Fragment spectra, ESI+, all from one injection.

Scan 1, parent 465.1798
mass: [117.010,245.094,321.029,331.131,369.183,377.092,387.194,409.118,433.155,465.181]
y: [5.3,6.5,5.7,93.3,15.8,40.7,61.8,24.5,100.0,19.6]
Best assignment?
Neutral losses: CH4O to 433.155, C4H8 to 409.118. Ranked ion formulas (unconfirmed): C20H35O8P2+ 0.66. Top candidate: [M+H]+ of C20H34O8P2. Under C20H35O8P2+: assigned ions: 433.155 C19H31O7P2+, 409.118 C16H27O8P2+, 377.092 C15H23O7P2+, 369.183 C19H30O5P+, 321.029 C11H15O7P2+, 245.094 C11H18O4P+. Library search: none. Retention time: 4.4 min.

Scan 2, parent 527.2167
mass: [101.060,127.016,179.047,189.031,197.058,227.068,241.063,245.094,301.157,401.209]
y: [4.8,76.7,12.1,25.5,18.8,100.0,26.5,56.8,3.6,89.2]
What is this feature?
Ion C22H41O10P2+, likely [M+H]+ of C22H40O10P2; structure open. Retention time: 4.5 min.
Peak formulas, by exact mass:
- m/z 101.060 C5H9O2+
- m/z 127.016 C2H8O4P+
- m/z 179.047 C6H12O4P+
- m/z 189.031 C7H10O4P+
- m/z 197.058 C6H14O5P+
- m/z 227.068 C7H16O6P+
- m/z 241.063 C11H14O4P+
- m/z 245.094 C11H18O4P+
- m/z 401.209 C20H34O6P+
Possible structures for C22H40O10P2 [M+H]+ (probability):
- 0.14 COP(=O)(OC)OCC(CO)(CO)COP(=O)(OC)Oc1ccc(C(C)(C)C)cc1C(C)(C)C (in silico)
- 0.86 not listed

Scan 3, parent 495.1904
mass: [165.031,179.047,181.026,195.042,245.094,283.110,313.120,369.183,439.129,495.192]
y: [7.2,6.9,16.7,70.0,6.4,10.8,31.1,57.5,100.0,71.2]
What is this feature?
Neutral losses: C4H8 to 439.129. Ranked ion formulas (unconfirmed): C21H37O9P2+ 0.83. Top candidate: [M+H]+ of C21H36O9P2. Under C21H37O9P2+: assigned ions: 439.129 C17H29O9P2+, 369.183 C19H30O5P+, 313.120 C15H22O5P+, 283.110 C14H20O4P+, 245.094 C11H18O4P+, 195.042 C6H12O5P+, 181.026 C5H10O5P+, 179.047 C6H12O4P+, 165.031 C5H10O4P+. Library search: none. Retention time: 4.5 min.

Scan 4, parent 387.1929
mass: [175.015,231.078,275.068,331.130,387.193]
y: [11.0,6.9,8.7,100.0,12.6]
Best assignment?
Neutral losses: C4H8 to 331.130. Ranked ion formulas (unconfirmed): C19H32O6P+ 0.50. Under C19H32O6P+: fragment formulas: 331.130 C15H24O6P+, 275.068 C11H16O6P+, 231.078 C10H16O4P+, 175.015 C6H8O4P+. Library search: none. Retention time: 4.6 min.

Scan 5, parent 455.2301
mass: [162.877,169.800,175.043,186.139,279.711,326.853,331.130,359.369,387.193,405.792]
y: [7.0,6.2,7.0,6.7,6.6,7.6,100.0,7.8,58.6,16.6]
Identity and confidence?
Tentative composition C25H27N8O+. A better scan would help confirm this. Retention time: 4.7 min.
Peak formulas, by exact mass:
- m/z 331.130 C18H15N6O+
- m/z 387.193 C22H23N6O+ (loss of C3H4N2)

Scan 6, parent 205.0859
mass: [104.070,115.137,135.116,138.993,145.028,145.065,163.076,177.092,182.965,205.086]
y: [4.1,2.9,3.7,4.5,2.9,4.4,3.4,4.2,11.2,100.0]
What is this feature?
Tentative composition C12H13O3+. A better scan would help confirm this. Retention time: 4.7 min.

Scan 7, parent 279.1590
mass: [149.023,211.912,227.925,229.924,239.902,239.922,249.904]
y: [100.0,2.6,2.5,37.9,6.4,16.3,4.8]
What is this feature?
[M+H]+ of C16H22O4; probably Dibutyl phthalate, CCCCOC(=O)c1ccccc1C(=O)OCCCC or a near isomer. Retention time: 5.0 min.
Peak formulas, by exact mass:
- m/z 149.023 C8H5O3+
Possible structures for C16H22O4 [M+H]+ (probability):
- 0.71 Dibutyl phthalate, CCCCOC(=O)c1ccccc1C(=O)OCCCC
- 0.29 not listed

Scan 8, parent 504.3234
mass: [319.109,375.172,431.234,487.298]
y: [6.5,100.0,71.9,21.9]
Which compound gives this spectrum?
Tentative composition C29H47NO4P+. Retention time: 5.1 min.
Peak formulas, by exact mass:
- m/z 319.109 C17H20O4P+
- m/z 375.172 C21H28O4P+
- m/z 431.234 C25H36O4P+ (loss of C4H11N)
- m/z 487.298 C29H44O4P+ (loss of NH3)
Possible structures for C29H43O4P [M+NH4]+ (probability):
- 0.47 CC(C)(C)c1cc2c(c(C(C)(C)C)c1)OP(=O)(O)Oc1c(cc(C(C)(C)C)cc1C(C)(C)C)C2
- 0.53 not listed

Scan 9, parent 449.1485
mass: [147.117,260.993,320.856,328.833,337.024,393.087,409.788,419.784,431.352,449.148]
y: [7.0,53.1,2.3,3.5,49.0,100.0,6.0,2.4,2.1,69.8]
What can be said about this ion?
Neutral losses: C4H8 to 393.087. Low-mass fragments fit 147.117 C11H15+. Ranked ion formulas (unconfirmed): C20H25N4O6S+ 0.30. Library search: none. Retention time: 5.1 min.

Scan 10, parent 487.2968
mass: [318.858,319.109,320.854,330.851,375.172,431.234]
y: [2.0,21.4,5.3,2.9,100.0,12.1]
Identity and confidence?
Tentatively CC(C)(C)c1cc2c(c(C(C)(C)C)c1)OP(=O)(O)Oc1c(cc(C(C)(C)C)cc1C(C)(C)C)C2 (C29H43O4P, [M+H]+). Retention time: 5.2 min.
Peak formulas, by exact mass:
- m/z 319.109 C17H20O4P+
- m/z 375.172 C21H28O4P+
- m/z 431.234 C25H36O4P+ (loss of C4H8)
Possible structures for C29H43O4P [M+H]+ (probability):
- 0.52 CC(C)(C)c1cc2c(c(C(C)(C)C)c1)OP(=O)(O)Oc1c(cc(C(C)(C)C)cc1C(C)(C)C)C2
- 0.48 not listed

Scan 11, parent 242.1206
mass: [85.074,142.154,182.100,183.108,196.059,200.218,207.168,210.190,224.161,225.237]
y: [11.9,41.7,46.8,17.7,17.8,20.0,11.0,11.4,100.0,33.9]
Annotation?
Tentative composition C12H20NO2S+. Some main peaks are unassigned, so the spectrum may be mixed. Retention time: 5.5 min.

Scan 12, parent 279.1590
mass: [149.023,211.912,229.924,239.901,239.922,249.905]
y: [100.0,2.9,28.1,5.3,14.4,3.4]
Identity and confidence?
Tentatively Dibutyl phthalate, CCCCOC(=O)c1ccccc1C(=O)OCCCC or a related isomer (C16H22O4, [M+H]+). Retention time: 5.6 min.
Peak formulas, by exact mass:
- m/z 149.023 C8H5O3+
Possible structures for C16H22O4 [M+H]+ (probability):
- 0.70 Dibutyl phthalate, CCCCOC(=O)c1ccccc1C(=O)OCCCC
- 0.30 not listed

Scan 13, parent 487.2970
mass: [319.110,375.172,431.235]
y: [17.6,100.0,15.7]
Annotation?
Tentatively CC(C)(C)c1cc2c(c(C(C)(C)C)c1)OP(=O)(O)Oc1c(cc(C(C)(C)C)cc1C(C)(C)C)C2 (C29H43O4P, [M+H]+). Retention time: 5.6 min.
Peak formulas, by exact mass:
- m/z 319.110 C17H20O4P+
- m/z 375.172 C21H28O4P+
- m/z 431.235 C25H36O4P+ (loss of C4H8)
Possible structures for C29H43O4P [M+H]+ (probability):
- 0.53 CC(C)(C)c1cc2c(c(C(C)(C)C)c1)OP(=O)(O)Oc1c(cc(C(C)(C)C)cc1C(C)(C)C)C2
- 0.04 CC(C)(C)c1ccc2c(C(C)(C)C)c1Cc1c(C(C)(C)C)ccc(c1C(C)(C)C)OP(=O)(O)O2
- 0.04 COP1(=O)Oc2c(cc(C(C)(C)C)cc2C(C)(C)C)-c2cc(C(C)(C)C)cc(C(C)(C)C)c2O1
- 0.04 CC(C)(C)c1cc2c(c(C(C)(C)C)c1)Cc1c(cc(C(C)(C)C)cc1C(C)(C)C)OP(=O)(O)O2
- 0.35 not listed

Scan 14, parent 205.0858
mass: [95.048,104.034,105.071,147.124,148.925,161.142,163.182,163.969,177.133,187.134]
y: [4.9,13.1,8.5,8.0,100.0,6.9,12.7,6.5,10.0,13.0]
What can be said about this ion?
Tentative composition C12H13O3+. A better scan would help confirm this. Some main peaks are unassigned, so the spectrum may be mixed. Retention time: 5.6 min.

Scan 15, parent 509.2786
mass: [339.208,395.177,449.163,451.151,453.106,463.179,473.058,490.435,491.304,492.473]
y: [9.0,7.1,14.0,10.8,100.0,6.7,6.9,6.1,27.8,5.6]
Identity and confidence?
Composition C29H43NaO4P+; not identified further. This ion alone may not settle the call. Some main peaks are unassigned, so the spectrum may be mixed. Retention time: 5.7 min.

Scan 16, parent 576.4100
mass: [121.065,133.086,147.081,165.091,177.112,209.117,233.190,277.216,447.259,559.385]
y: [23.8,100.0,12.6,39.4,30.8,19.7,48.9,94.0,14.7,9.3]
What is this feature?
Tentatively Anapoe-X-114, CC(C)(C)CC(C)(C)c1ccc(OCCOCCOCCOCCOCCOCCOCCOCCO)cc1 (C30H54O9, [M+NH4]+). Retention time: 5.9 min.
Peak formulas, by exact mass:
- m/z 121.065 C8H9O+
- m/z 133.086 C6H13O3+
- m/z 147.081 C10H11O+
- m/z 165.091 C10H13O2+
- m/z 177.112 C8H17O4+
- m/z 209.117 C12H17O3+
- m/z 233.190 C16H25O+
- m/z 277.216 C18H29O2+
- m/z 447.259 C22H39O9+
- m/z 559.385 C30H55O9+ (loss of NH3)
Possible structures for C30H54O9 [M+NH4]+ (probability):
- 0.61 Anapoe-X-114, CC(C)(C)CC(C)(C)c1ccc(OCCOCCOCCOCCOCCOCCOCCOCCO)cc1
- 0.39 not listed

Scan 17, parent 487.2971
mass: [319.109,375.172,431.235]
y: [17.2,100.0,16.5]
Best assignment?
Tentatively CC(C)(C)c1cc2c(c(C(C)(C)C)c1)OP(=O)(O)Oc1c(cc(C(C)(C)C)cc1C(C)(C)C)C2 (C29H43O4P, [M+H]+). Retention time: 6.0 min.
Peak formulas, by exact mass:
- m/z 319.109 C17H20O4P+
- m/z 375.172 C21H28O4P+
- m/z 431.235 C25H36O4P+ (loss of C4H8)
Possible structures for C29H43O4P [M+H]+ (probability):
- 0.54 CC(C)(C)c1cc2c(c(C(C)(C)C)c1)OP(=O)(O)Oc1c(cc(C(C)(C)C)cc1C(C)(C)C)C2
- 0.04 CC(C)(C)c1ccc2c(C(C)(C)C)c1Cc1c(C(C)(C)C)ccc(c1C(C)(C)C)OP(=O)(O)O2
- 0.04 COP1(=O)Oc2c(cc(C(C)(C)C)cc2C(C)(C)C)-c2cc(C(C)(C)C)cc(C(C)(C)C)c2O1
- 0.04 CC(C)(C)c1cc2c(c(C(C)(C)C)c1)Cc1c(cc(C(C)(C)C)cc1C(C)(C)C)OP(=O)(O)O2
- 0.34 not listed

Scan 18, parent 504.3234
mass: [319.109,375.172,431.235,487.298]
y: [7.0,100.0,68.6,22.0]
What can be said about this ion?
Tentative composition C29H47NO4P+. Retention time: 6.1 min.
Peak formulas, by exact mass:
- m/z 319.109 C17H20O4P+
- m/z 375.172 C21H28O4P+
- m/z 431.235 C25H36O4P+ (loss of C4H11N)
- m/z 487.298 C29H44O4P+ (loss of NH3)
Possible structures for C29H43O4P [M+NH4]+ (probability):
- 0.47 CC(C)(C)c1cc2c(c(C(C)(C)C)c1)OP(=O)(O)Oc1c(cc(C(C)(C)C)cc1C(C)(C)C)C2
- 0.53 not listed

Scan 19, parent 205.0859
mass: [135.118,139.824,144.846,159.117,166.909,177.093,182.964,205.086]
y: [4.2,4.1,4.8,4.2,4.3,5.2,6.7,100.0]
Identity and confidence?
Tentative composition C12H13O3+. A better scan would help confirm this. Retention time: 6.2 min.

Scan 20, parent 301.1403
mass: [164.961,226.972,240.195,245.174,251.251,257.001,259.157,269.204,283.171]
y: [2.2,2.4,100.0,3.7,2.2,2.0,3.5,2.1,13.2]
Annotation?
Composition C16H22NaO4+; not identified further. This ion alone may not settle the call. Some main peaks are unassigned, so the spectrum may be mixed. Retention time: 6.2 min.

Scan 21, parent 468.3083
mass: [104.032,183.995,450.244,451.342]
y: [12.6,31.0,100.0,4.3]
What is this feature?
Tentative composition C22H47NO7P+. A better scan would help confirm this. Some main peaks are unassigned, so the spectrum may be mixed. Retention time: 6.4 min.

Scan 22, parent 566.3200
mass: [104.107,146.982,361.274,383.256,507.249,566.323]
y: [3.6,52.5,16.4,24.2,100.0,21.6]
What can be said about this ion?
Likely the lipid LPC 20:4 (C28H50NO7P, [M+Na]+). Retention time: 6.5 min.
Peak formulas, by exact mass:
- m/z 146.982 C2H5NaO4P+
- m/z 361.274 C23H37O3+
- m/z 507.249 C25H41NaO7P+ (loss of C3H9N)
- m/z 566.323 C28H50NNaO7P+ (precursor)

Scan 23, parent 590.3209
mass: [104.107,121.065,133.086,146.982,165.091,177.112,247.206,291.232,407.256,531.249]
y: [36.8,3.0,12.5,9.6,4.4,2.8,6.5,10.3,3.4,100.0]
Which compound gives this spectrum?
A weak lead: LPC 22:6, C30H50NO7P, [M+Na]+. Retention time: 6.6 min.
Peak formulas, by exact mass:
- m/z 104.107 C5H14NO+
- m/z 146.982 C2H5NaO4P+
- m/z 165.091 C10H13O2+
- m/z 247.206 C17H27O+
- m/z 291.232 C19H31O2+
- m/z 531.249 C27H41NaO7P+ (loss of C3H9N)

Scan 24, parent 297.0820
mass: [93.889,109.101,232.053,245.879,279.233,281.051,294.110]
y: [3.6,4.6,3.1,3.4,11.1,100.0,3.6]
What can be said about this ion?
Likely siloxane background ion. Retention time: 6.6 min.

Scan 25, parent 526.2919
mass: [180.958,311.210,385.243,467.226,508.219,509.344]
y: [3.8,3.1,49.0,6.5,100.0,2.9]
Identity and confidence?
Tentative composition C27H45NO7P+. A better scan would help confirm this. Some main peaks are unassigned, so the spectrum may be mixed. Retention time: 6.7 min.

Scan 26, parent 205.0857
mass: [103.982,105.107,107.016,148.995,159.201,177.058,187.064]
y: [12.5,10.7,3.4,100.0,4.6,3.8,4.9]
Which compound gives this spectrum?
Tentative composition C12H13O3+. A better scan would help confirm this. Some main peaks are unassigned, so the spectrum may be mixed. Retention time: 6.7 min.

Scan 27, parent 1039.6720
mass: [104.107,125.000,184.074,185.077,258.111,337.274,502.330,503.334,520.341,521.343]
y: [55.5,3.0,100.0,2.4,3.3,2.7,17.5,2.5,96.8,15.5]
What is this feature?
Tentative composition C52H101N2O14P2+. Class: Glycerophospholipids. Retention time: 6.8 min.
Peak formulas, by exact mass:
- m/z 104.107 C5H14NO+
- m/z 184.074 C5H15NO4P+

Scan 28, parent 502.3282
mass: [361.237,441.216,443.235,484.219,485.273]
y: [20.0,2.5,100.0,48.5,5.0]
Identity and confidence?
Tentative composition C26H49NO6P+. A better scan would help confirm this. Some main peaks are unassigned, so the spectrum may be mixed. Retention time: 6.9 min.

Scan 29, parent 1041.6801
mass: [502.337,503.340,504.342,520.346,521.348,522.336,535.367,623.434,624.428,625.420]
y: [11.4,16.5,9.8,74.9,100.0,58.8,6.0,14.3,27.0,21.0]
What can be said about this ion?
Tentative composition C52H101N2O14P2+. The selected precursor is its M+2 isotope peak. Retention time: 6.9 min.

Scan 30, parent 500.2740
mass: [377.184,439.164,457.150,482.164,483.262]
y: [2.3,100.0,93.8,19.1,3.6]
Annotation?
Composition C23H44NNaO7P+; not identified further. A better scan would help confirm this. Some main peaks are unassigned, so the spectrum may be mixed. Retention time: 7.0 min.

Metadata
Species: Homo sapiens
Mass spectrometer: LTQ Velos ETD
Clinical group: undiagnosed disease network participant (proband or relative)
Method: LC-MS/MS lipidomics, positive mode
Material: blood plasma
Data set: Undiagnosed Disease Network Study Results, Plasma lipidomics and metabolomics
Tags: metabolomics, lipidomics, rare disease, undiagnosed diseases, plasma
